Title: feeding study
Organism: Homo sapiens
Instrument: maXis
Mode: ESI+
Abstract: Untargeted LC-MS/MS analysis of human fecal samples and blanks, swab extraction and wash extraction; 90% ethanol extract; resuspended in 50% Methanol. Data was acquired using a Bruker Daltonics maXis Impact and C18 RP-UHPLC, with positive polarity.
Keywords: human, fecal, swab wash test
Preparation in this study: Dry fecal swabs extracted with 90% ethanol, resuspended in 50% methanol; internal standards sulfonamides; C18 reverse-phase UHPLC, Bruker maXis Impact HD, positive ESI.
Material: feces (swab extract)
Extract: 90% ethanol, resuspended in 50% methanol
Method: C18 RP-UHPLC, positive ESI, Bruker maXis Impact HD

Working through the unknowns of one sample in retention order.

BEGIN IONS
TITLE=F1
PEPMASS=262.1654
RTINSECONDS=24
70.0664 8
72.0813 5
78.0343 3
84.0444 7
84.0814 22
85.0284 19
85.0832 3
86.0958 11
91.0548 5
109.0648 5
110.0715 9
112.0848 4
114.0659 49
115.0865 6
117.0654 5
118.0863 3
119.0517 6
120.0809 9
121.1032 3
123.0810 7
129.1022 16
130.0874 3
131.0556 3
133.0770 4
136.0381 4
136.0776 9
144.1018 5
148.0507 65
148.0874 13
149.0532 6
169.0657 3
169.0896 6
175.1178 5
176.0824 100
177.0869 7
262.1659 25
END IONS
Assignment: Tentative composition C12H24NO5+. This spectrum alone may not be enough to confirm it.
Fragment ions: 72.0813 C4H10N+ loss of C8H14O5; 84.0444 C4H6NO+ loss of C8H18O4; 84.0814 C5H10N+ loss of C7H14O5; 85.0284 C4H5O2+ loss of C8H19NO3; 86.0958 C5H12N+ loss of C7H12O5; 91.0548 C7H7+ loss of C5H17NO5; 109.0648 C7H9O+ loss of C5H15NO4; 120.0809 C8H10N+ loss of C4H14O5; 144.1018 C7H14NO2+ loss of C5H10O3; 148.0874 C10H12O+•; 176.0824 C11H12O2+•; 262.1659 C12H24NO5+ precursor

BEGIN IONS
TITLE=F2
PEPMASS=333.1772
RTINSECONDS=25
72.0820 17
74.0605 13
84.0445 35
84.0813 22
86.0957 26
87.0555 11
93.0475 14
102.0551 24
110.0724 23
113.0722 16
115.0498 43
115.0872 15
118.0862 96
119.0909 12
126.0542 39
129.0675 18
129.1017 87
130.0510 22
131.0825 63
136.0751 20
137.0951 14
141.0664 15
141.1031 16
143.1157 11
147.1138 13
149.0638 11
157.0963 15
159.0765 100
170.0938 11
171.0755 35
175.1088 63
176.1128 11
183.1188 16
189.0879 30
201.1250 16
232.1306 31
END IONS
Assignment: Tentative composition C13H25N4O6+.
Fragment ions: 74.0605 C3H8NO+; 84.0445 C4H6NO+; 84.0813 C5H10N+; 86.0957 C5H12N+; 87.0555 C3H7N2O+; 102.0551 C4H8NO2+; 115.0498 C4H7N2O2+; 115.0872 C5H11N2O+; 118.0862 C5H12NO2+; 126.0542 C6H8NO2+; 129.1017 C6H13N2O+; 130.0510 C5H8NO3+; 131.0825 C5H11N2O2+; 136.0751 C8H10NO+ loss of C5H15N3O5; 141.0664 C6H9N2O2+ loss of C7H16N2O4; 141.1031 C7H13N2O+ loss of C6H12N2O5; 147.1138 C6H15N2O2+ loss of C7H10N2O4; 157.0963 C7H13N2O2+ loss of C6H12N2O4; 159.0765 C6H11N2O3+ loss of C7H14N2O3; 171.0755 C7H11N2O3+ loss of C6H14N2O3; 175.1088 C7H15N2O3+ loss of C6H10N2O3; 189.0879 C7H13N2O4+ loss of C6H12N2O2; 201.1250 C12H15N3+•

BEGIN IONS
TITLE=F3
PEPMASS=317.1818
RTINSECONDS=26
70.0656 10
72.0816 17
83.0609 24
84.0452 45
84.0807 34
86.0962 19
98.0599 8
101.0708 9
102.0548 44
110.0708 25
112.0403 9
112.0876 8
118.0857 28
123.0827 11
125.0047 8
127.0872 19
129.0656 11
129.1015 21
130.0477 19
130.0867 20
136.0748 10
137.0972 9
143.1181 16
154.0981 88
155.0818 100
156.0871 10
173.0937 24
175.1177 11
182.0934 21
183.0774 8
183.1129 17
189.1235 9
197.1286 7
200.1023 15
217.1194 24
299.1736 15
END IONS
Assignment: Tentatively Gln-Ala-Val, CC(NC(=O)C(N)CCC(N)=O)C(=O)NC(C(=O)O)C(C)C or a related isomer (C13H24N4O5, [M+H]+).
Fragment ions: 70.0656 C4H8N+; 72.0816 C4H10N+; 83.0609 C4H7N2+; 84.0452 C4H6NO+; 84.0807 C5H10N+; 86.0962 C5H12N+; 98.0599 C5H8NO+; 101.0708 C4H9N2O+; 102.0548 C4H8NO2+; 110.0708 C5H8N3+; 112.0403 C5H6NO2+; 112.0876 C5H10N3+; 118.0857 C5H12NO2+ loss of C8H13N3O3; 127.0872 C6H11N2O+ loss of C7H14N2O4; 129.0656 C5H9N2O2+ loss of C8H16N2O3; 129.1015 C6H13N2O+ loss of C7H12N2O4; 130.0867 C6H12NO2+ loss of C7H13N3O3; 136.0748 C8H10NO+ loss of C5H15N3O4; 137.0972 C9H13O+ loss of C4H12N4O4; 143.1181 C7H15N2O+ loss of C6H10N2O4; 154.0981 C7H12N3O+ loss of C6H13NO4; 155.0818 C7H11N2O2+ loss of C6H14N2O3; 173.0937 C10H11N3+•; 182.0934 C8H12N3O2+ loss of C5H13NO3; 183.0774 C8H11N2O3+ loss of C5H14N2O2; 183.1129 C9H15N2O2+ loss of C4H10N2O3; 189.1235 C8H17N2O3+ loss of C5H8N2O2; 197.1286 C10H17N2O2+ loss of C3H8N2O3; 200.1023 C8H14N3O3+ loss of C5H11NO2; 217.1194 C9H17N2O4+ loss of C4H8N2O
Ranked candidates for C13H24N4O5 [M+H]+: Gln-Ala-Val, CC(NC(=O)C(N)CCC(N)=O)C(=O)NC(C(=O)O)C(C)C (53%); other (47%)

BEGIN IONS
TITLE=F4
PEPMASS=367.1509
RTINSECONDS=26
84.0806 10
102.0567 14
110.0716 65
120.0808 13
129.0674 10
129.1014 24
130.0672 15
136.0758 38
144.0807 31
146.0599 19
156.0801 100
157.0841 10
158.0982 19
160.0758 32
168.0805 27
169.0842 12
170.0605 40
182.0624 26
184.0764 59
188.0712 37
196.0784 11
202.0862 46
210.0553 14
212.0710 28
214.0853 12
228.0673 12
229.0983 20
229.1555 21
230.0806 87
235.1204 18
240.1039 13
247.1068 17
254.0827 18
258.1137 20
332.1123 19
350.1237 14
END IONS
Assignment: Possibly a dimer of the ion at 184.0764. Neutral losses: NH3 to 350.1237, H2O + NH3 to 332.1123. Ranked ion formulas (unconfirmed): C17H23N2O7+, score 0.78. Under C17H23N2O7+: peaks explained: 350.1237 C17H20NO7+, 332.1123 C17H18NO6+, 258.1137 C15H16NO3+, 254.0827 C15H12NO3+, 247.1068 C13H15N2O3+, 230.0806 C13H12NO3+, 229.0983 C13H13N2O2+, 214.0853 C13H12NO2+, 202.0862 C12H12NO2+, 188.0712 C11H10NO2+, 184.0764 C12H10NO+, 170.0605 C11H8NO+, 168.0805 C12H10N+, 160.0758 C10H10NO+, 156.0801 C11H10N+, 146.0599 C9H8NO+, 144.0807 C10H10N+, 136.0758 C8H10NO+, 129.1014 C6H13N2O+, 120.0808 C8H10N+, 84.0806 C5H10N+. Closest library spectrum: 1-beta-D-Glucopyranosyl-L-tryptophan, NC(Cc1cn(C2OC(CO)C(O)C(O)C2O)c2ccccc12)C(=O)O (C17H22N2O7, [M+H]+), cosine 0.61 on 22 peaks; too weak to name it.

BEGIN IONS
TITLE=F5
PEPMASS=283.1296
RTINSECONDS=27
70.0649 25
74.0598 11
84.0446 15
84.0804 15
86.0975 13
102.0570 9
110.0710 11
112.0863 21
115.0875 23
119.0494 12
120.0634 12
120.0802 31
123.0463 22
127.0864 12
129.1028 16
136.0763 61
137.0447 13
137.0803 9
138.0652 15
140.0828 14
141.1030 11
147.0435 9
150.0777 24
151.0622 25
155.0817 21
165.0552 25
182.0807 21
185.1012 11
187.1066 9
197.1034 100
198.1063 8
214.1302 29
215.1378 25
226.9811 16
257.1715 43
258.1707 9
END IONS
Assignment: Fragments with one fitting formula: 141.1030 C7H13N2O+, 136.0763 C8H10NO+, 129.1028 C6H13N2O+, 120.0802 C8H10N+, 115.0875 C5H11N2O+, 112.0863 C5H10N3+, 86.0975 C5H12N+, 84.0804 C5H10N+, 84.0446 C4H6NO+, 74.0598 C3H8NO+, 70.0649 C4H8N+. Commonly read as 136.0763 (tyrosine immonium), 120.0802 (phenylalanine immonium), 84.0804 (lysine or pipecolate immonium), though other structures fit. Formula: undetermined. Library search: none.

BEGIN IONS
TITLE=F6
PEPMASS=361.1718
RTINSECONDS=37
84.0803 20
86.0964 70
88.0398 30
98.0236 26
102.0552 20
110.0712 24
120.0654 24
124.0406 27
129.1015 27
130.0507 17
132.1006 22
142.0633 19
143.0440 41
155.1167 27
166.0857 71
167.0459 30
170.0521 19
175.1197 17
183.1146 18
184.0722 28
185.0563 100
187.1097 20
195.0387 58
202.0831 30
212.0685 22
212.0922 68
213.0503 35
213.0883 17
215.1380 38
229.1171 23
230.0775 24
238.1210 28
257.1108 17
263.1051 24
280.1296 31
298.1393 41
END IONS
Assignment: Tentative composition C14H25N4O7+.
Fragment ions: 84.0803 C5H10N+; 86.0964 C5H12N+; 88.0398 C3H6NO2+; 98.0236 C4H4NO2+; 102.0552 C4H8NO2+; 110.0712 C5H8N3+; 120.0654 C4H10NO3+; 129.1015 C6H13N2O+; 130.0507 C5H8NO3+; 166.0857 C9H12NO2+ loss of C5H13N3O5; 167.0459 C7H7N2O3+ loss of C7H18N2O4; 175.1197 C6H15N4O2+ loss of C8H10O5; 184.0722 C7H10N3O3+ loss of C7H15NO4; 185.0563 C7H9N2O4+ loss of C7H16N2O3; 187.1097 C11H13N3+•; 202.0831 C7H12N3O4+ loss of C7H13NO3; 212.0922 C10H14NO4+ loss of C4H11N3O3; 213.0503 C8H9N2O5+ loss of C6H16N2O2; 213.0883 C9H13N2O4+ loss of C5H12N2O3; 215.1380 C10H19N2O3+ loss of C4H6N2O4; 229.1171 C10H17N2O4+ loss of C4H8N2O3; 230.0775 C8H12N3O5+ loss of C6H13NO2; 257.1108 C6H17N4O7+ loss of C8H8; 280.1296 C13H18N3O4+ loss of CH7NO3; 298.1393 C13H20N3O5+ loss of CH5NO2
Ranked candidates for C14H24N4O7 [M+H]+: Asp-Asn-Ile, CCC(C)C(NC(=O)C(CC(N)=O)NC(=O)C(N)CC(=O)O)C(=O)O (7%); Asp-Asn-Leu, CC(C)CC(NC(=O)C(CC(N)=O)NC(=O)C(N)CC(=O)O)C(=O)O (5%); Leu-Asn-Asp, CC(C)CC(N)C(=O)NC(CC(N)=O)C(=O)NC(CC(=O)O)C(=O)O (4%); other (84%)

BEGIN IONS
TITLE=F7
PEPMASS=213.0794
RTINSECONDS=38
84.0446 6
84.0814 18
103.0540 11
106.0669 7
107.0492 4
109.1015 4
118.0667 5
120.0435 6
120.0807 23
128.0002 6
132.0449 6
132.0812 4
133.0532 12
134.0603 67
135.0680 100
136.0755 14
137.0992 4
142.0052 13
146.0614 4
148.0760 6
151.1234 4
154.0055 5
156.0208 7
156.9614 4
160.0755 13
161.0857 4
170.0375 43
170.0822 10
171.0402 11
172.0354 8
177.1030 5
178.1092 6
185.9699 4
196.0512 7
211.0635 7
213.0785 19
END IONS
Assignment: C10H14ClN2O+; most likely C10H13ClN2O as [M+H]+. No structure assigned.
Fragment ions: 84.0446 C4H6NO+ loss of C6H8ClN; 84.0814 C5H10N+ loss of C5H4ClNO; 103.0540 C8H7+ loss of C2H7ClN2O; 107.0492 C7H7O+ loss of C3H7ClN2; 109.1015 C8H13+ loss of C2HClN2O; 120.0435 C7H6NO+ loss of C3H8ClN; 120.0807 C8H10N+ loss of C2H4ClNO; 132.0812 C9H10N+ loss of CH4ClNO; 133.0532 C5H10ClN2+ loss of C5H4O; 134.0603 C8H8NO+ loss of C2H6ClN; 136.0755 C8H10NO+ loss of C2H4ClN; 142.0052 C6H5ClNO+ loss of C4H9N; 148.0760 C9H10NO+ loss of CH4ClN; 154.0055 C7H5ClNO+ loss of C3H9N; 156.0208 C7H7ClNO+ loss of C3H7N; 170.0375 C8H9ClNO+ loss of C2H5N; 177.1030 C10H13N2O+ loss of HCl; 196.0512 C10H11ClNO+ loss of NH3; 213.0785 C10H14ClN2O+ precursor
Ranked candidates for C10H13ClN2O [M+H]+: 2-chloro-4-piperazin-1-ylphenol, Oc1ccc(N2CCNCC2)cc1Cl (45%); 3-chloro-4-piperazin-1-ylphenol, Oc1ccc(N2CCNCC2)c(Cl)c1 (5%); other (50%)

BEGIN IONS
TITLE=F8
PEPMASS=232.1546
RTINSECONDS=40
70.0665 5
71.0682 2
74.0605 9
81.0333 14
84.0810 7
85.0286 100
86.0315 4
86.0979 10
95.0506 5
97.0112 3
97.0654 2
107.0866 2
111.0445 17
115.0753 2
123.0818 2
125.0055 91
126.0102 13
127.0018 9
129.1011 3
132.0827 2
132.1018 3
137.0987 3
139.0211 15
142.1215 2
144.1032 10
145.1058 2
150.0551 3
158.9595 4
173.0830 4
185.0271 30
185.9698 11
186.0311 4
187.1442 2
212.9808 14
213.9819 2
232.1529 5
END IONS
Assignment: Tentative composition C11H22NO4+. Much of the strong signal is not assigned to this ion.

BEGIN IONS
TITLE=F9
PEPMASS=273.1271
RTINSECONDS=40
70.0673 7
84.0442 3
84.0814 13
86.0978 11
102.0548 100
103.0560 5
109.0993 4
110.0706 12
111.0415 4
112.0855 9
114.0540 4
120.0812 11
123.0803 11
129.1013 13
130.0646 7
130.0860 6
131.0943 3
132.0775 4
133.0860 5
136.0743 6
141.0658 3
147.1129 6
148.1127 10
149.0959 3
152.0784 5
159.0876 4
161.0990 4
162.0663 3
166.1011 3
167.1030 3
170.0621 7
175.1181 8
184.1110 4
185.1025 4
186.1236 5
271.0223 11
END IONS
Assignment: Tentative composition C12H21N2O3S+.
Fragment ions: 84.0814 C5H10N+ loss of C7H11NO3S; 102.0548 C4H8NO2+ loss of C8H13NOS; 120.0812 C8H10N+ loss of C4H11NO3S; 129.1013 C6H13N2O+ loss of C6H8O2S; 130.0646 C9H8N+ loss of C3H13NO3S; 130.0860 C6H12NO2+ loss of C6H9NOS; 147.1129 C6H15N2O2+ loss of C6H6OS; 148.1127 C10H14N+ loss of C2H7NO3S; 161.0990 C8H17OS+ loss of C4H4N2O2

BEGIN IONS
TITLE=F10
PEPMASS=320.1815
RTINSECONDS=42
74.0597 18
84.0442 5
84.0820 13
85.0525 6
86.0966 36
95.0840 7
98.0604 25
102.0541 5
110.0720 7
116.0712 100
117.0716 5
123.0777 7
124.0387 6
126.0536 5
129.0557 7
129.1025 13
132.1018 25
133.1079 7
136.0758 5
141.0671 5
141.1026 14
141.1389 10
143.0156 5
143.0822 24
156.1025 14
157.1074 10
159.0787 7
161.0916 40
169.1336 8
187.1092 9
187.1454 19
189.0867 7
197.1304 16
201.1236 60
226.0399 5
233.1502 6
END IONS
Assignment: C13H26N3O6+; most likely C13H25N3O6 as [M+H]+. No structure assigned.
Fragment ions: 74.0597 C3H8NO+; 84.0442 C4H6NO+; 86.0966 C5H12N+; 98.0604 C5H8NO+; 102.0541 C4H8NO2+; 110.0720 C5H8N3+; 116.0712 C5H10NO2+; 124.0387 C6H6NO2+ loss of C7H20N2O4; 129.0557 C6H9O3+ loss of C7H17N3O3; 129.1025 C6H13N2O+ loss of C7H13NO5; 132.1018 C6H14NO2+ loss of C7H12N2O4; 136.0758 C8H10NO+ loss of C5H16N2O5; 141.1026 C7H13N2O+ loss of C6H13NO5; 141.1389 C8H17N2+ loss of C5H9NO6; 143.0822 C6H11N2O2+ loss of C7H15NO4; 156.1025 C8H14NO2+ loss of C5H12N2O4; 161.0916 C6H13N2O3+ loss of C7H13NO3; 169.1336 C9H17N2O+ loss of C4H9NO5; 187.1454 C9H19N2O2+ loss of C4H7NO4; 189.0867 C7H13N2O4+ loss of C6H13NO2; 201.1236 C9H17N2O3+ loss of C4H9NO3; 233.1502 C10H21N2O4+ loss of C3H5NO2
Ranked candidates for C13H25N3O6 [M+H]+: Ser-Thr-Ile, CCC(C)C(NC(=O)C(NC(=O)C(N)CO)C(C)O)C(=O)O (14%); Ser-Thr-Leu, CC(C)CC(NC(=O)C(NC(=O)C(N)CO)C(C)O)C(=O)O (10%); other (76%)

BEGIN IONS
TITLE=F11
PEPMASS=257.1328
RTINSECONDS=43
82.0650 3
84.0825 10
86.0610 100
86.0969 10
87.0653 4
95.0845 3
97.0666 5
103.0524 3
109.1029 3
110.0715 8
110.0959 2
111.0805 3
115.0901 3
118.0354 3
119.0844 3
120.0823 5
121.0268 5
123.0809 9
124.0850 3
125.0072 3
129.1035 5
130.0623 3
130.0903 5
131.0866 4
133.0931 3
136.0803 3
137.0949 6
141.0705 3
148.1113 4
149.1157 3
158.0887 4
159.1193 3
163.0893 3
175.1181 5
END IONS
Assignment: Fragments with one fitting formula: 86.0969 C5H12N+, 86.0610 C4H8NO+. Formula: undetermined. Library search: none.

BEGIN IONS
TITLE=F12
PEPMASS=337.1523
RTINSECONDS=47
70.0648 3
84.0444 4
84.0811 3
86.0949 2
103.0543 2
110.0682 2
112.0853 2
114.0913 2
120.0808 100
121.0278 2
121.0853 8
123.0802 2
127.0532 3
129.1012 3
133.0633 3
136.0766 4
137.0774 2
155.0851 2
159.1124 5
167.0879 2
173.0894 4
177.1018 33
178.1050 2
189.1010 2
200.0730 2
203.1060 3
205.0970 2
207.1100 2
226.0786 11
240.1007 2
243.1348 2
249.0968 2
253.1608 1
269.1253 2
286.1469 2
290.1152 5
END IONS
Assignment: Tentatively NCC(=O)NC(Cc1ccccc1)C(=O)NCC(=O)NCC(=O)O or a related isomer (C15H20N4O5, [M+H]+).
Fragment ions: 120.0808 C8H10N+; 159.1124 C7H15N2O2+ loss of C8H6N2O3; 177.1018 C10H13N2O+ loss of C5H8N2O4; 290.1152 C14H16N3O4+ loss of CH5NO
Ranked candidates for C15H20N4O5 [M+H]+: NCC(=O)NC(Cc1ccccc1)C(=O)NCC(=O)NCC(=O)O (61%); other (39%)

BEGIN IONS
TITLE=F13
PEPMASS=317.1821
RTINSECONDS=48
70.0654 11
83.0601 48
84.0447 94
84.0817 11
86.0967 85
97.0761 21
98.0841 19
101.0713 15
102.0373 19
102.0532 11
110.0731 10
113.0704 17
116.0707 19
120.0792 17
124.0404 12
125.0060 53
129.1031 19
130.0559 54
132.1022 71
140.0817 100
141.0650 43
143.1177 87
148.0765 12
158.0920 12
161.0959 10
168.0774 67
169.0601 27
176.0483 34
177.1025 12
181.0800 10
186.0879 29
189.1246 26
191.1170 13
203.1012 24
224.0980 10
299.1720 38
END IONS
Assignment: C13H25N4O5+; most likely C13H24N4O5 as [M+H]+. No structure assigned.
Fragment ions: 70.0654 C4H8N+; 83.0601 C4H7N2+; 84.0447 C4H6NO+; 84.0817 C5H10N+; 86.0967 C5H12N+; 97.0761 C5H9N2+; 101.0713 C4H9N2O+; 113.0704 C5H9N2O+; 116.0707 C5H10NO2+; 124.0404 C6H6NO2+ loss of C7H19N3O3; 129.1031 C6H13N2O+ loss of C7H12N2O4; 132.1022 C6H14NO2+ loss of C7H11N3O3; 140.0817 C6H10N3O+ loss of C7H15NO4; 141.0650 C6H9N2O2+ loss of C7H16N2O3; 143.1177 C7H15N2O+ loss of C6H10N2O4; 148.0765 C9H10NO+ loss of C4H15N3O4; 158.0920 C6H12N3O2+ loss of C7H13NO3; 161.0959 C11H13O+ loss of C2H12N4O4; 168.0774 C7H10N3O2+ loss of C6H15NO3; 169.0601 C7H9N2O3+ loss of C6H16N2O2; 177.1025 C10H13N2O+ loss of C3H12N2O4; 186.0879 C7H12N3O3+ loss of C6H13NO2; 189.1246 C8H17N2O3+ loss of C5H8N2O2; 191.1170 C11H15N2O+ loss of C2H10N2O4; 299.1720 C13H23N4O4+ loss of H2O
Ranked candidates for C13H24N4O5 [M+H]+: Gln-Gly-Leu, CC(C)CC(NC(=O)CNC(=O)C(N)CCC(N)=O)C(=O)O (5%); Gln-Gly-Ile, CCC(C)C(NC(=O)CNC(=O)C(N)CCC(N)=O)C(=O)O (4%); CC(C)CC(NC(=O)CNC(=O)CNC(=O)C(C)N)C(=O)O (4%); other (87%)

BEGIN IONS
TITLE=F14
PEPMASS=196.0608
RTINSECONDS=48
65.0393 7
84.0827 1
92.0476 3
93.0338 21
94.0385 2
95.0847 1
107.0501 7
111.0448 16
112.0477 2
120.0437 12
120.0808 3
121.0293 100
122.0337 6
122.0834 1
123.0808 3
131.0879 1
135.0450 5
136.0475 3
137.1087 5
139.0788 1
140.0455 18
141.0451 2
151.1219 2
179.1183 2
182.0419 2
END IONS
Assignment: Tentatively m-Hydroxyhippuric acid, O=C(O)CNC(=O)c1cccc(O)c1 (C9H9NO4, [M+H]+).
Fragment ions: 65.0393 C5H5+ loss of C4H5NO4; 93.0338 C6H5O+ loss of C3H5NO3; 107.0501 C7H7O+ loss of C2H3NO3; 111.0448 C6H7O2+ loss of C3H3NO2; 120.0437 C7H6NO+ loss of C2H4O3; 121.0293 C7H5O2+ loss of C2H5NO2; 135.0450 C8H7O2+ loss of CH3NO2
Ranked candidates for C9H9NO4 [M+H]+: m-Hydroxyhippuric acid, O=C(O)CNC(=O)c1cccc(O)c1 (52%); Salicyluric acid, O=C(O)CNC(=O)c1ccccc1O (6%); 4-Hydroxyhippuric acid, O=C(O)CNC(=O)c1ccc(O)cc1 (3%); other (39%)

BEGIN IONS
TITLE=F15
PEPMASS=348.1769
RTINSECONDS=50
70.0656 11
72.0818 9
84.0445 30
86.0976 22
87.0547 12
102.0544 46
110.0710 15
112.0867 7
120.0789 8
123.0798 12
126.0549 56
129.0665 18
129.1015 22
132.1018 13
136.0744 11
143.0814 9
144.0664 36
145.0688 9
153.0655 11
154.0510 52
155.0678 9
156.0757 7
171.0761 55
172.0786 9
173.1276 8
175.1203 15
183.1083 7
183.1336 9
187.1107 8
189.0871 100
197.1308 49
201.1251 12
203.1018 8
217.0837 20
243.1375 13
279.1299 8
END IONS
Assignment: Tentatively Ser-Glu-Ile, CCC(C)C(NC(=O)C(CCC(=O)O)NC(=O)C(N)CO)C(=O)O or a related isomer (C14H25N3O7, [M+H]+).
Fragment ions: 70.0656 C4H8N+; 72.0818 C4H10N+; 84.0445 C4H6NO+; 87.0547 C3H7N2O+; 102.0544 C4H8NO2+; 110.0710 C5H8N3+; 112.0867 C5H10N3+; 126.0549 C6H8NO2+; 129.0665 C5H9N2O2+; 129.1015 C6H13N2O+; 132.1018 C6H14NO2+; 143.0814 C6H11N2O2+; 144.0664 C6H10NO3+; 153.0655 C7H9N2O2+ loss of C7H17NO5; 154.0510 C7H8NO3+ loss of C7H18N2O4; 156.0757 C6H10N3O2+ loss of C8H16O5; 171.0761 C7H11N2O3+ loss of C7H15NO4; 173.1276 C8H17N2O2+ loss of C6H9NO5; 189.0871 C7H13N2O4+ loss of C7H13NO3; 201.1251 C12H15N3+•; 203.1018 C8H15N2O4+ loss of C6H11NO3; 217.0837 C11H11N3O2+•
Ranked candidates for C14H25N3O7 [M+H]+: Ser-Glu-Leu, CC(C)CC(NC(=O)C(CCC(=O)O)NC(=O)C(N)CO)C(=O)O (12%); Ser-Glu-Ile, CCC(C)C(NC(=O)C(CCC(=O)O)NC(=O)C(N)CO)C(=O)O (10%); other (78%)

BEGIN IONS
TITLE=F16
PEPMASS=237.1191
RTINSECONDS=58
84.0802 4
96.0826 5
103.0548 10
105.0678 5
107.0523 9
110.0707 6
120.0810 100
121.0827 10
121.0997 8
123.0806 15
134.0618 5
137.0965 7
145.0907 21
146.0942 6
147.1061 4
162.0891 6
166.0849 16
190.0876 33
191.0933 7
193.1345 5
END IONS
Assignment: Formula: undetermined. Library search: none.
